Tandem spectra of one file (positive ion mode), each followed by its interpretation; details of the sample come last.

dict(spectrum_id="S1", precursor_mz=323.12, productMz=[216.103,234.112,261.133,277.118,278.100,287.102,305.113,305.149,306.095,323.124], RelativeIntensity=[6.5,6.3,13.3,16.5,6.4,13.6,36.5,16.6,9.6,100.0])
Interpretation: Formula: undetermined. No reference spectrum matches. It comes off at 2.1 min.

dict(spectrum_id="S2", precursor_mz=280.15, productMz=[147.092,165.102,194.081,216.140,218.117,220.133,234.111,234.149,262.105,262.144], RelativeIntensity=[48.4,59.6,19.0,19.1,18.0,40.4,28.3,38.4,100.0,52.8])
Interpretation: Formula: undetermined. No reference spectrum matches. It comes off at 2.1 min.

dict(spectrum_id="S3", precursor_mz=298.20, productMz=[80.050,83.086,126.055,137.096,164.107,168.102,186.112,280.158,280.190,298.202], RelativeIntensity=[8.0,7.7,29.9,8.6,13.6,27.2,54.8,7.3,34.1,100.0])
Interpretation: By mass alone: 164.107 C10H14NO+, 137.096 C9H13O+, 126.055 C6H8NO2+, 83.086 C6H11+, 80.050 C5H6N+. Formula: undetermined. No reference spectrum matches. It comes off at 2.1 min.

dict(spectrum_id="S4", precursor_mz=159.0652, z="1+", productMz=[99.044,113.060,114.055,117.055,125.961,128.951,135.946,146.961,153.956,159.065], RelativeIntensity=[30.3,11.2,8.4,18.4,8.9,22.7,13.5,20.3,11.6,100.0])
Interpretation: By mass alone: 117.055 C5H9O3+, 114.055 C5H8NO2+, 113.060 C6H9O2+, 99.044 C5H7O2+. Formula: undetermined. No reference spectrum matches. It comes off at 2.1 min.

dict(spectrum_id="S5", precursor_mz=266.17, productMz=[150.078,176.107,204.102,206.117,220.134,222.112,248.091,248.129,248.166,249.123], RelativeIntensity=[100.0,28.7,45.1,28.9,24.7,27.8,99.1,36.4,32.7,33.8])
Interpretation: Formula: undetermined. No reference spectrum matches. It comes off at 2.1 min.

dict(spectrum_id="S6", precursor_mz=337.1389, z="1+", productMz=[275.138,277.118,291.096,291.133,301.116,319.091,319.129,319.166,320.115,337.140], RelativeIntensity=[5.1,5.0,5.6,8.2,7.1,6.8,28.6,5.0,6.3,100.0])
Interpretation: Formula: undetermined. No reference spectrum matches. It comes off at 2.2 min.

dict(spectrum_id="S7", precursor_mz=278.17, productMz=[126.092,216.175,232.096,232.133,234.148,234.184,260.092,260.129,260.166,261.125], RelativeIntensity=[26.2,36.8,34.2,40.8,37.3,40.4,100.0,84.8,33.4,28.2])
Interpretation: By mass alone: 126.092 C7H12NO+. Formula: undetermined. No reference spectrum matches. It comes off at 2.2 min.

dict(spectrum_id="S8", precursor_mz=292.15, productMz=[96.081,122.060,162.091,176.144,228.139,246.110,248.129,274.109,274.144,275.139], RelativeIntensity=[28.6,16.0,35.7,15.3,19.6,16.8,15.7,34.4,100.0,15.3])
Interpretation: Probably not a sample metabolite as such: calcium adduct ion, CaC11H28N2O2S+. Estimated probability 0.53. It comes off at 2.2 min.

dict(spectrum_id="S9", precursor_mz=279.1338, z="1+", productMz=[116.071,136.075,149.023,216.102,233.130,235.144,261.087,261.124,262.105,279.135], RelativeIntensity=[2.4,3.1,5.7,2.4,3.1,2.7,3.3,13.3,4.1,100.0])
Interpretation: By mass alone: 136.075 C8H10NO+, 116.071 C5H10NO2+. Possible markers: 136.075 (tyrosine immonium). Formula: undetermined. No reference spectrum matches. It comes off at 2.3 min.

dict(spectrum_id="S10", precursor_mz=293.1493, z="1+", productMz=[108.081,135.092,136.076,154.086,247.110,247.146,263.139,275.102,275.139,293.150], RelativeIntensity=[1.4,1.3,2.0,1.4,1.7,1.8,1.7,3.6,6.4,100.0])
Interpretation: By mass alone: 154.086 C8H12NO2+, 136.076 C8H10NO+, 135.092 C8H11N2+, 108.081 C7H10N+. Possible markers: 136.076 (tyrosine immonium). Formula: undetermined. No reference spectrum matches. It comes off at 2.3 min.

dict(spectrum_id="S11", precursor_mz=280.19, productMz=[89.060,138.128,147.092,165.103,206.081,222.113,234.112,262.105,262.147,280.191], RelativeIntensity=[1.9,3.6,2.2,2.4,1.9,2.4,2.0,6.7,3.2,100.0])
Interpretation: By mass alone: 138.128 C9H16N+, 89.060 C4H9O2+. Possible markers: 89.060 (polyethylene glycol unit). Formula: undetermined. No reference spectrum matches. It comes off at 2.3 min.

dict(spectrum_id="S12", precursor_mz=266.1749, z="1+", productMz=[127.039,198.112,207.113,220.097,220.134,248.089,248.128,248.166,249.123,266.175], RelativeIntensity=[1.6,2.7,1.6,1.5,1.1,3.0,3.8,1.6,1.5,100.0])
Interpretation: By mass alone: 127.039 C6H7O3+. Formula: undetermined. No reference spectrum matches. It comes off at 2.3 min.

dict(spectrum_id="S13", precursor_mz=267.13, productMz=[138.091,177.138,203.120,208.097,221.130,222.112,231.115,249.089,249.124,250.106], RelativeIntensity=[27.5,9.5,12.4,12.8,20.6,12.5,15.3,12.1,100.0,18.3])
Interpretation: Probably not a sample metabolite as such: calcium adduct ion, CaC10H27O3S+. Estimated probability 0.51. It comes off at 2.3 min.

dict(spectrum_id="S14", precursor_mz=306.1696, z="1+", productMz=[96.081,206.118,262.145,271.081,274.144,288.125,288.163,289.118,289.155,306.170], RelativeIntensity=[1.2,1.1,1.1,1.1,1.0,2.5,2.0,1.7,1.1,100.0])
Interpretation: By mass alone: 96.081 C6H10N+. Formula: undetermined. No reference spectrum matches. It comes off at 2.3 min.

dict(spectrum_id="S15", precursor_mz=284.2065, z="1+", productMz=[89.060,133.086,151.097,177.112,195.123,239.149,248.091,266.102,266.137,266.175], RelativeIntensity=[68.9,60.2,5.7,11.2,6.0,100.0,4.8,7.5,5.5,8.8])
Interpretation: By mass alone: 151.097 C6H15O4+. Formula: undetermined. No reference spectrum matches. It comes off at 2.4 min.

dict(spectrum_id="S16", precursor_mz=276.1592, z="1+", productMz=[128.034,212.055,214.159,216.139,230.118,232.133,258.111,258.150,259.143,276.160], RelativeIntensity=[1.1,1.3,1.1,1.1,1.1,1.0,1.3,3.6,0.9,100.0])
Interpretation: By mass alone: 128.034 C5H6NO3+. Formula: undetermined. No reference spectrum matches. It comes off at 2.4 min.

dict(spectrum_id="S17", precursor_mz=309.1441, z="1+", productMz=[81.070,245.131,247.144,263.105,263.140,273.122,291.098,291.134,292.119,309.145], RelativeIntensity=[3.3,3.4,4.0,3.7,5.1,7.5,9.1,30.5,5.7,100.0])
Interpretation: By mass alone: 81.070 C6H9+. Formula: undetermined. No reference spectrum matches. It comes off at 2.4 min.

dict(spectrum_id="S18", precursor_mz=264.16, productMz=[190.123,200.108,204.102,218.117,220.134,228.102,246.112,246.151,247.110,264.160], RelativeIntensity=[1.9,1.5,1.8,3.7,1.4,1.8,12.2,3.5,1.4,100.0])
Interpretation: Formula: undetermined. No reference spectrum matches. It comes off at 2.4 min.

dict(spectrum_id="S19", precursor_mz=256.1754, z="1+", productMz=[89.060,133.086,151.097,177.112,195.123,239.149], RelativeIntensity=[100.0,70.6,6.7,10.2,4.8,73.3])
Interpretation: By mass alone: 151.097 C6H15O4+. Formula: undetermined. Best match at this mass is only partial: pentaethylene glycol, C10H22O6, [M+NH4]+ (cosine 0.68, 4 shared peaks). It comes off at 2.4 min.

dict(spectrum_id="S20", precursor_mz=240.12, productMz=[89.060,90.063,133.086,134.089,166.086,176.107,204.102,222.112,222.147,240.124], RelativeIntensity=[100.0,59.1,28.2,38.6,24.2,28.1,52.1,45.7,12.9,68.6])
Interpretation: By mass alone: 133.086 C6H13O3+, 89.060 C4H9O2+. Possible markers: 133.086 (polyethylene glycol unit), 89.060 (polyethylene glycol unit). Formula: undetermined. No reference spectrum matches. It comes off at 2.5 min.

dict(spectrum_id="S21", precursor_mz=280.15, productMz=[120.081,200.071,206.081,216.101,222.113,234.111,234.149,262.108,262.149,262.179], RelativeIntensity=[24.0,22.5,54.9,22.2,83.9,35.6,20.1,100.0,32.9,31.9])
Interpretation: By mass alone: 120.081 C8H10N+. Possible markers: 120.081 (phenylalanine immonium). Formula: undetermined. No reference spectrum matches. It comes off at 2.5 min.

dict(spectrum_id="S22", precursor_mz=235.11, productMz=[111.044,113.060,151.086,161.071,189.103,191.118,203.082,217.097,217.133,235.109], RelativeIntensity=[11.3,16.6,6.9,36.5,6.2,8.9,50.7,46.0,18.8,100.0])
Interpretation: By mass alone: 113.060 C6H9O2+. Formula: undetermined. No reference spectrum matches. It comes off at 2.5 min.

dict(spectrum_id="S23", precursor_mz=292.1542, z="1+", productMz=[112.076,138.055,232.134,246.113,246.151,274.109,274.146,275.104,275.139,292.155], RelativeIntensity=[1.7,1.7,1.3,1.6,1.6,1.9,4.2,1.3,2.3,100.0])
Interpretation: By mass alone: 138.055 C7H8NO2+, 112.076 C6H10NO+. Formula: undetermined. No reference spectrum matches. It comes off at 2.5 min.

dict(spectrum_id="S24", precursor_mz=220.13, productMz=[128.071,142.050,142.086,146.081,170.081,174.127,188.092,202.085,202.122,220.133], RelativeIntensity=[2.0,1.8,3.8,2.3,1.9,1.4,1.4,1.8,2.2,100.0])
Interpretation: By mass alone: 146.081 C6H12NO3+, 142.086 C7H12NO2+, 128.071 C6H10NO2+. Formula: undetermined. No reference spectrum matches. It comes off at 2.5 min.

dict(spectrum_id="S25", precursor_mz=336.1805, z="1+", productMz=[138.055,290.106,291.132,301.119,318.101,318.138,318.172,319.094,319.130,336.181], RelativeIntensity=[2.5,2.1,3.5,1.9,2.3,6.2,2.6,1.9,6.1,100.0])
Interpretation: By mass alone: 138.055 C7H8NO2+. Formula: undetermined. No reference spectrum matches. It comes off at 2.5 min.

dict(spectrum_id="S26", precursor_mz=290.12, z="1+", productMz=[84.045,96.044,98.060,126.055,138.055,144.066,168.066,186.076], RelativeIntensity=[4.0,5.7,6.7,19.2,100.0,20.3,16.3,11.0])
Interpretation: By mass alone: 138.055 C7H8NO2+, 126.055 C6H8NO2+, 98.060 C5H8NO+, 96.044 C5H6NO+. Formula: undetermined. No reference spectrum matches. It comes off at 2.6 min.

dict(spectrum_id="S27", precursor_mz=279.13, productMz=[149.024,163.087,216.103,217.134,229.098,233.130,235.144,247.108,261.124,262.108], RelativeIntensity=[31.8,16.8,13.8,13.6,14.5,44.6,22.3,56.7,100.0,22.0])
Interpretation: Formula: undetermined. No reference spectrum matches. It comes off at 2.6 min.

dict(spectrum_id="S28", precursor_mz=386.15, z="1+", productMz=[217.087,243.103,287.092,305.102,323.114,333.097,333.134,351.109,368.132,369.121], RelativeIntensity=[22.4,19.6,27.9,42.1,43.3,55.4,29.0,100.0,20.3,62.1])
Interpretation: Probably not a sample metabolite as such: calcium adduct ion, CaC16H28NO7+. Estimated probability 0.64. It comes off at 2.6 min.

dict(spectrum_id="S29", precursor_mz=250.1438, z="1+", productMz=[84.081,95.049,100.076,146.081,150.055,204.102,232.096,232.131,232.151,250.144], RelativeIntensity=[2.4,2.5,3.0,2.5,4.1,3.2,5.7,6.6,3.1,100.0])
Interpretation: By mass alone: 146.081 C6H12NO3+, 100.076 C5H10NO+, 95.049 C6H7O+, 84.081 C5H10N+. Possible markers: 84.081 (lysine or pipecolate immonium). Formula: undetermined. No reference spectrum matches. It comes off at 2.6 min.

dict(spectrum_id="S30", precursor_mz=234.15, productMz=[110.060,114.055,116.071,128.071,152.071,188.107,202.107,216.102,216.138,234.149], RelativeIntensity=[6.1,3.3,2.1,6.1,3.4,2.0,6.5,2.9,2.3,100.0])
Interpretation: By mass alone: 152.071 C8H10NO2+, 128.071 C6H10NO2+, 116.071 C5H10NO2+, 114.055 C5H8NO2+, 110.060 C6H8NO+. Formula: undetermined. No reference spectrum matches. It comes off at 2.6 min.

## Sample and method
Source given for the study: environmental samples
Acquired on: Q Exactive
Study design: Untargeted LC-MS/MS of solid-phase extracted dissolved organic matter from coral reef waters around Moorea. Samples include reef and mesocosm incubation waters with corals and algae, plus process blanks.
Setting: coral reef, Moorea
Extract: solid-phase extraction (PPL)
Material: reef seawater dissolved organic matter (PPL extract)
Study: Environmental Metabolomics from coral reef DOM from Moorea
